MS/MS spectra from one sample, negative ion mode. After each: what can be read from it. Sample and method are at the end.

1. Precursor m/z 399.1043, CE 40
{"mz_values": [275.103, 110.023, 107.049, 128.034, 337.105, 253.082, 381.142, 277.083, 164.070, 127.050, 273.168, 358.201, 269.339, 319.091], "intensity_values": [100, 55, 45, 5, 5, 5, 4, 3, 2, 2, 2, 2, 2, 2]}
No confident formula. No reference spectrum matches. Observed at 2.6 min.

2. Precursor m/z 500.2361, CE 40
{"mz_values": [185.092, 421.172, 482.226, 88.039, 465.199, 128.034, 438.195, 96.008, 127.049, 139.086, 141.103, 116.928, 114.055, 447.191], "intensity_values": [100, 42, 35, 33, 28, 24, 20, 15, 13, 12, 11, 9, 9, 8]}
By mass alone: 128.034 C5H6NO3-, 96.008 C4H2NO2-, 88.039 C3H6NO2-. Candidate ion formulas, none certain: C26H34N3O7- (88% of fragment height). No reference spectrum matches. Observed at 2.6 min.

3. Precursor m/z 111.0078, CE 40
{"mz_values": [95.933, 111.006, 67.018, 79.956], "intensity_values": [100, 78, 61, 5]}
Losses from the precursor: CO2 to 67.018. The ion is C5H3O3-. This scan alone may not settle the call. The spectrum may be mixed. Observed at 2.6 min.
